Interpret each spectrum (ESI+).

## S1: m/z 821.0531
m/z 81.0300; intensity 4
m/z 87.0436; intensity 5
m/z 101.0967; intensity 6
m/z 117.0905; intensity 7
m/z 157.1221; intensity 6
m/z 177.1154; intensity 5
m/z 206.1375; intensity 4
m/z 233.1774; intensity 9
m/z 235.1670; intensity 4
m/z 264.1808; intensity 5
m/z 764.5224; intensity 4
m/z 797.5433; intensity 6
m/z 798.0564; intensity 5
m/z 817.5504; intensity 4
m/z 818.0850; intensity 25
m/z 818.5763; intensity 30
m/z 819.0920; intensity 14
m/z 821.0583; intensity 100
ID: Low-mass fragments fit 157.1221 C9H17O2+, 117.0905 C6H13O2+, 87.0436 C4H7O2+. Eluted at 9.6 min.

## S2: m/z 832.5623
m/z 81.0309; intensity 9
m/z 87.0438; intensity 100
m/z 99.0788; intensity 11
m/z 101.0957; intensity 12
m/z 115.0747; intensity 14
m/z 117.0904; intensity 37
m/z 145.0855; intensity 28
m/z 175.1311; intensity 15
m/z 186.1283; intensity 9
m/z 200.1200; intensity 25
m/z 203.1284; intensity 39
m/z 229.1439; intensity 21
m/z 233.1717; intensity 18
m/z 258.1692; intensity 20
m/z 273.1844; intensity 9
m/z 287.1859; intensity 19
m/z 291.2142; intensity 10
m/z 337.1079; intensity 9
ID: Low-mass fragments fit 145.0855 C7H13O3+, 101.0957 C6H13O+, 87.0438 C4H7O2+. Eluted at 9.2 min.

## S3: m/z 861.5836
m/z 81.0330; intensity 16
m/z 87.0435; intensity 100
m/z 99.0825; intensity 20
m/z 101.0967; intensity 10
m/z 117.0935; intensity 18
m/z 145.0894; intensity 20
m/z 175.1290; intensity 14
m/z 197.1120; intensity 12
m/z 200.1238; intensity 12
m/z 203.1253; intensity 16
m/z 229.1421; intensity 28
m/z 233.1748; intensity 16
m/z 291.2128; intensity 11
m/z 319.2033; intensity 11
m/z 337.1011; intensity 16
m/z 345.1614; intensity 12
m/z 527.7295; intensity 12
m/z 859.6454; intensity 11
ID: Low-mass fragments fit 87.0435 C4H7O2+, 81.0330 C5H5O+. Eluted at 9.4 min.

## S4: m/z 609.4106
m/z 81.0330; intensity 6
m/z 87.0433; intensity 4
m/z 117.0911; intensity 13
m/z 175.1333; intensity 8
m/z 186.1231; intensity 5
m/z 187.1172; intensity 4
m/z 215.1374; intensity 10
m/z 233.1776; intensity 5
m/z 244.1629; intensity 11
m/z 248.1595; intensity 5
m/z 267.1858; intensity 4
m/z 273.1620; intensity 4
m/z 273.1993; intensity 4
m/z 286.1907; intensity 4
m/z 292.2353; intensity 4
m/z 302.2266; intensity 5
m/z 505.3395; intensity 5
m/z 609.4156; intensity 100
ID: Low-mass fragments fit 117.0911 C6H13O2+, 87.0433 C4H7O2+. Eluted at 9.3 min.

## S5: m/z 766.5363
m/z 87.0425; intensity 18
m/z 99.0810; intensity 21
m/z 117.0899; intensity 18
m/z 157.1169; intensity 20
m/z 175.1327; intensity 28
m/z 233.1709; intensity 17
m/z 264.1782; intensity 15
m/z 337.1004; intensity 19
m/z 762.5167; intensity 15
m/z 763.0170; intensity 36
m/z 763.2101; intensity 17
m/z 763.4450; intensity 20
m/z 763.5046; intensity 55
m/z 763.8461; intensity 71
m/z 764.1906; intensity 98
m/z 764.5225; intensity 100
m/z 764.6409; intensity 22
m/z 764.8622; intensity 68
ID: Tentative composition C43H77NO8P+. Some main peaks are unassigned, so the spectrum may be mixed. Eluted at 9.2 min.

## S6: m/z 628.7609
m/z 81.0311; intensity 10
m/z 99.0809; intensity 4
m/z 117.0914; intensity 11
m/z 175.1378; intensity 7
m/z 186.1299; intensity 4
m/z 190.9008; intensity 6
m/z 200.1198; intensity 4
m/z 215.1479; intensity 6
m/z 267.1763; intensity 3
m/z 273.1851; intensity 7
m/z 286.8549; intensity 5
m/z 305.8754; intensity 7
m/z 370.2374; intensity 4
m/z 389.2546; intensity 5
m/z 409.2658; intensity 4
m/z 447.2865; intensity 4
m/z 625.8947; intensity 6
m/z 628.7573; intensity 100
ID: Reads as inorganic or metal-containing ion. A better scan would help confirm this. Eluted at 9.5 min.

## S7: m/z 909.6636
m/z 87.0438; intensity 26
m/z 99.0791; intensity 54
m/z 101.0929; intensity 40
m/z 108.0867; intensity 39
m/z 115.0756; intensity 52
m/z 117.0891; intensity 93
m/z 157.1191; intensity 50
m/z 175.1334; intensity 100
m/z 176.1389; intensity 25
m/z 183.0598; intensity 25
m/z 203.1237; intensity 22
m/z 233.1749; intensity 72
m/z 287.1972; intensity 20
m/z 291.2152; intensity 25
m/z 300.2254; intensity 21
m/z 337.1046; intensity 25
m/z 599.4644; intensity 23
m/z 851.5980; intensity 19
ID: Low-mass fragments fit 115.0756 C6H11O2+, 87.0438 C4H7O2+. Eluted at 9.6 min.

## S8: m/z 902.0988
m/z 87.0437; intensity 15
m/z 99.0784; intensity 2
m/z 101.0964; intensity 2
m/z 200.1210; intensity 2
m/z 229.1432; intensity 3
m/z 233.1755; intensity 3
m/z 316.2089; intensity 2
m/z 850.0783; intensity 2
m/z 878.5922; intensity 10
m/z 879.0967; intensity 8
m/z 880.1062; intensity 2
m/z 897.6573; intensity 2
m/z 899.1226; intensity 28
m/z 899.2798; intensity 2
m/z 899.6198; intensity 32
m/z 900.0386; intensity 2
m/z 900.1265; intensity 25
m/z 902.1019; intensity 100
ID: Low-mass fragments fit 101.0964 C6H13O+, 87.0437 C4H7O2+. Eluted at 9.5 min.

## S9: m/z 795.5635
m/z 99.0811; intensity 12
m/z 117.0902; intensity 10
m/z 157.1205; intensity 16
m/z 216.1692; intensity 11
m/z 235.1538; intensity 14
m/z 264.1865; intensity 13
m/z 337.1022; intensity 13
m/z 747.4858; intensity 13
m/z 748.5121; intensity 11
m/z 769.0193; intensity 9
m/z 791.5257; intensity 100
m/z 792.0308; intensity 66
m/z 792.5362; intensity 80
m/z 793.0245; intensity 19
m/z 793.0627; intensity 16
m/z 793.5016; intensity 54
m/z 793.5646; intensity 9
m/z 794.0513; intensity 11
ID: No confident match or formula. Eluted at 9.4 min.

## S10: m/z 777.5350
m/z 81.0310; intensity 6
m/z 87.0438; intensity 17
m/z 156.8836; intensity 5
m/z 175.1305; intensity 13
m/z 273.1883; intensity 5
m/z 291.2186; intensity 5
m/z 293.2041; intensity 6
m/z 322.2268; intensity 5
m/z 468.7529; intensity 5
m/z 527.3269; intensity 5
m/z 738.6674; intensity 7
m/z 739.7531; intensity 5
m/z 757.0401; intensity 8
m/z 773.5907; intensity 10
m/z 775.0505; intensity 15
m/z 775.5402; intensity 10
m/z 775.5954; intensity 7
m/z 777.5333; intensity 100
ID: Low-mass fragments fit 87.0438 C4H7O2+. Eluted at 9.3 min.

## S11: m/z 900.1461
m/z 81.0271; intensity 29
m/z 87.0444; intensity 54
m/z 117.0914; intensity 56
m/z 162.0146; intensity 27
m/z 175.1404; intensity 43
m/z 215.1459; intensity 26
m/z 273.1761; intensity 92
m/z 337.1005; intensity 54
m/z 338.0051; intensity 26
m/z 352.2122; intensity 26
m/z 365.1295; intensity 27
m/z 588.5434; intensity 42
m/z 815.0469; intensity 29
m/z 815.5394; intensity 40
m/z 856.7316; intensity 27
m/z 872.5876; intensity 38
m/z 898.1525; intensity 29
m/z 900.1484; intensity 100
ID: Low-mass fragments fit 117.0914 C6H13O2+, 87.0444 C4H7O2+. Eluted at 9.2 min.

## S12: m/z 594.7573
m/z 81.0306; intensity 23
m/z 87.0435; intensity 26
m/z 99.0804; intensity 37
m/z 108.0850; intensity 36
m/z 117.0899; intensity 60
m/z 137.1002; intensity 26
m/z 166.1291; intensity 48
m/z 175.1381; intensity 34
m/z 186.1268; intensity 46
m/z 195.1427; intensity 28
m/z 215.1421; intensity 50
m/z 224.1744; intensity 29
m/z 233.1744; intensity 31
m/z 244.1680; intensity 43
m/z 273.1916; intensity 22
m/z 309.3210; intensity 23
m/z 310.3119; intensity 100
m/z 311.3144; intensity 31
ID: Low-mass fragments fit 99.0804 C6H11O+, 87.0435 C4H7O2+. Eluted at 9.4 min.

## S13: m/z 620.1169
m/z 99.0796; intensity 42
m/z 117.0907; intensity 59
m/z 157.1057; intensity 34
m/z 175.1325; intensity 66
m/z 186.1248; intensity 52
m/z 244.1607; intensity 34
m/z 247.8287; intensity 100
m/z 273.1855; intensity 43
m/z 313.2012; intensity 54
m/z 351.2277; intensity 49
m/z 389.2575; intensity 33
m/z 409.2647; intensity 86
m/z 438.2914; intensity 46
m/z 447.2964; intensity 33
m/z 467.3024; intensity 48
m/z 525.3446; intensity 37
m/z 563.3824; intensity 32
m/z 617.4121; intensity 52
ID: Low-mass fragments fit 117.0907 C6H13O2+. Eluted at 9.6 min.

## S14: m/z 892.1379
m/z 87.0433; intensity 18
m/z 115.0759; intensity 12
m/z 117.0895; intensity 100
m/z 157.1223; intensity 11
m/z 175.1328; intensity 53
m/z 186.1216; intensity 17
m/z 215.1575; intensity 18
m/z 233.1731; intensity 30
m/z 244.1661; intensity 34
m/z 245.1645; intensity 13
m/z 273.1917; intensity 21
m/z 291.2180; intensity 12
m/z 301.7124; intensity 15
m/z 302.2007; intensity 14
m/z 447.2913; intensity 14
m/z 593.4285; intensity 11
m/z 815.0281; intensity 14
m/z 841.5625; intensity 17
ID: Low-mass fragments fit 157.1223 C9H17O2+, 87.0433 C4H7O2+. Eluted at 9.3 min.

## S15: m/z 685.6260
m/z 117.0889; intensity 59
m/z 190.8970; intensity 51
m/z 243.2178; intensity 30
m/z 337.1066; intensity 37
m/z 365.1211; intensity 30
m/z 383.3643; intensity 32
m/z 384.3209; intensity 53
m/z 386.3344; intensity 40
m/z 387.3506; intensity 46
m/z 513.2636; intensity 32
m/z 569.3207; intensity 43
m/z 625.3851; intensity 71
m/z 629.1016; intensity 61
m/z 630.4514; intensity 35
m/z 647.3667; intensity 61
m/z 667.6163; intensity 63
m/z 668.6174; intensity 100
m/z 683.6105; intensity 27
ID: Tentative composition C44H81N2O3+. A better scan would help confirm this. Eluted at 9.6 min.

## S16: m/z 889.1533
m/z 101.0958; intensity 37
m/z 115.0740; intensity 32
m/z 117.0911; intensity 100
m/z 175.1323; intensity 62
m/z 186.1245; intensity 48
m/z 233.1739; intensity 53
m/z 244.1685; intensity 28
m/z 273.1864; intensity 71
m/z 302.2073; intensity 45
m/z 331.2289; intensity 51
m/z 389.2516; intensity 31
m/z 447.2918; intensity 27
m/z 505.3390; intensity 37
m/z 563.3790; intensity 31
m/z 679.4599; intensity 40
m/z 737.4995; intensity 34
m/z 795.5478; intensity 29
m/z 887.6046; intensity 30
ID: Low-mass fragments fit 117.0911 C6H13O2+, 101.0958 C6H13O+. Eluted at 9.4 min.

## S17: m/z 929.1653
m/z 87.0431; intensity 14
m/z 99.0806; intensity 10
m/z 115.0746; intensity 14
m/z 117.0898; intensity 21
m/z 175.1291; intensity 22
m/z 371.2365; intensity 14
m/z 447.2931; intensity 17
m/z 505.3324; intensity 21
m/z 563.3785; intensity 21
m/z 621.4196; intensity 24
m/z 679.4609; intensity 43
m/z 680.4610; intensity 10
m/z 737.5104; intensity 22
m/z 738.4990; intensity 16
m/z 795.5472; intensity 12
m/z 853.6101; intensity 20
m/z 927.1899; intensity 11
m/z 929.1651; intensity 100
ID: Low-mass fragments fit 99.0806 C6H11O+, 87.0431 C4H7O2+. Eluted at 9.5 min.

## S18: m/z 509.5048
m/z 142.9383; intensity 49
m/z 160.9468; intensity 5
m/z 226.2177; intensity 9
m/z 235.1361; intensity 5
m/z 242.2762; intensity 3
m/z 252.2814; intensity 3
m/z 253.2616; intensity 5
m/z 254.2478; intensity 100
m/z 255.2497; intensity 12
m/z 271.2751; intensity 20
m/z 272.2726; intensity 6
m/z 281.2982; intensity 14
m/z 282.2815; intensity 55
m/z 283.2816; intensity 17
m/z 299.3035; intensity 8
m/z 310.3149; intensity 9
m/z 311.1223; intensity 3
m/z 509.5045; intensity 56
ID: Ion formula C32H65N2O2+; adduct and structure open. A better scan would help confirm this. Eluted at 9.7 min.

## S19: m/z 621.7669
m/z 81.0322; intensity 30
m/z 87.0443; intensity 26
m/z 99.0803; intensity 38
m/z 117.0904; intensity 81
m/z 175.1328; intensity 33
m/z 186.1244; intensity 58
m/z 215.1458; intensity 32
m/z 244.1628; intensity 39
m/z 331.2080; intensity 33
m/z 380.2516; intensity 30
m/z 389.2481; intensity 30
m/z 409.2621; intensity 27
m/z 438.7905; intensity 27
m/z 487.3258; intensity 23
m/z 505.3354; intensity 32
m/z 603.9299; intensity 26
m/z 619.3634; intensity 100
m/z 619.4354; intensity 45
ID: Low-mass fragments fit 99.0803 C6H11O+, 87.0443 C4H7O2+. Eluted at 9.5 min.

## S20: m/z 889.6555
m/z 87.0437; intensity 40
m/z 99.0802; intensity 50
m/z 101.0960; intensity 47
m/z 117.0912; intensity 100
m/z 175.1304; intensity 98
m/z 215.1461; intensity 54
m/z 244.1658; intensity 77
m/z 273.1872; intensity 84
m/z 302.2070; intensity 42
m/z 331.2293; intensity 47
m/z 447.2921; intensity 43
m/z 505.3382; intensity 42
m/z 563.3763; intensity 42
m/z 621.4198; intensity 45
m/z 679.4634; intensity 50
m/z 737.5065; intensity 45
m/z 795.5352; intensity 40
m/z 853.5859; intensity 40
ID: Low-mass fragments fit 117.0912 C6H13O2+, 101.0960 C6H13O+, 99.0802 C6H11O+, 87.0437 C4H7O2+. Eluted at 9.4 min.

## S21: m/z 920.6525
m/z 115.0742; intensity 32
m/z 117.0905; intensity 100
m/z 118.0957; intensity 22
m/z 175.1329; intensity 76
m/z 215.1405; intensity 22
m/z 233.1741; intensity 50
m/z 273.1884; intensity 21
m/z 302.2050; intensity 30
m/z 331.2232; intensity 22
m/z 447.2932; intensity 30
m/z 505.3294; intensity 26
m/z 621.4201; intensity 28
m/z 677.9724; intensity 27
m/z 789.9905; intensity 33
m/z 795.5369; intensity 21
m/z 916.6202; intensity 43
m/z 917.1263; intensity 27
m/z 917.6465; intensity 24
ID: Low-mass fragments fit 117.0905 C6H13O2+. Eluted at 9.5 min.

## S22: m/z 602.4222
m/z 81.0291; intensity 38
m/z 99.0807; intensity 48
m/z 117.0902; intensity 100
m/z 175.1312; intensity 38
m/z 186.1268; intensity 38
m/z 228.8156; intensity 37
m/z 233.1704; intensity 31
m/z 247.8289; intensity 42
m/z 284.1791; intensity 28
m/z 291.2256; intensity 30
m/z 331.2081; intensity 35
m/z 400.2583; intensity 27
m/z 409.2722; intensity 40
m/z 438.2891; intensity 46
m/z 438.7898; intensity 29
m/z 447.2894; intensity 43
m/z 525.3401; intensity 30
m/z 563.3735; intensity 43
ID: Low-mass fragments fit 99.0807 C6H11O+. Eluted at 9.3 min.

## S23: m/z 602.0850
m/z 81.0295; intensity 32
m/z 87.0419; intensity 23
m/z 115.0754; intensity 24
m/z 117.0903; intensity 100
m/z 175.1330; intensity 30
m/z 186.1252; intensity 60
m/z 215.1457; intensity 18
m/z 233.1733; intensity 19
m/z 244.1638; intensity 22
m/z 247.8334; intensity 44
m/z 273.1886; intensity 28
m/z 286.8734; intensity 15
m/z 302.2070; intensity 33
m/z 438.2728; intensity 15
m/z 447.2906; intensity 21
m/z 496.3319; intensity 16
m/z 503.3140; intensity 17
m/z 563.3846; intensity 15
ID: Low-mass fragments fit 115.0754 C6H11O2+. Eluted at 9.3 min.

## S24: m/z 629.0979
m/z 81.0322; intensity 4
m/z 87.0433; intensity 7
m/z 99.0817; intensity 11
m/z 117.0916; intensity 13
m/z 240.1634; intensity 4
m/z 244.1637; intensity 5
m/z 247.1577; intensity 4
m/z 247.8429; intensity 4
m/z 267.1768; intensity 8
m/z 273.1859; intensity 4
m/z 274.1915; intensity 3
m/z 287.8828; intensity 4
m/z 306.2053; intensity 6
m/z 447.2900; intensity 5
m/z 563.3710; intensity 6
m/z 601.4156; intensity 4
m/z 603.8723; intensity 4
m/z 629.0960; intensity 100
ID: Reads as inorganic or metal-containing ion. A better scan would help confirm this. Eluted at 9.5 min.

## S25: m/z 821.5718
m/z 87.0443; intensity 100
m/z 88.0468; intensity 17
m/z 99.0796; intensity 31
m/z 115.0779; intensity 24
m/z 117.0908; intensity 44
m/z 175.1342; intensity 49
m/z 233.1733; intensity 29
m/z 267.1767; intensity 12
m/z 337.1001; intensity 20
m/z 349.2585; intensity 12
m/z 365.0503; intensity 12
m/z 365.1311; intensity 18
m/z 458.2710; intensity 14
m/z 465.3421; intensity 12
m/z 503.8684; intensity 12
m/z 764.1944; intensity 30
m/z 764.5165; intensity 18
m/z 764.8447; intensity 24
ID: Low-mass fragments fit 117.0908 C6H13O2+, 87.0443 C4H7O2+. Eluted at 9.2 min.

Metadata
Organism: Homo sapiens
MS platform: maXis
Preparation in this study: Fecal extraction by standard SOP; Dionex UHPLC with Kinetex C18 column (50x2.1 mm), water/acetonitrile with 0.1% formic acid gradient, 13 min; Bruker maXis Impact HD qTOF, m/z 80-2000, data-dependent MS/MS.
Material: feces
Title: Danone fermentation study
Accession: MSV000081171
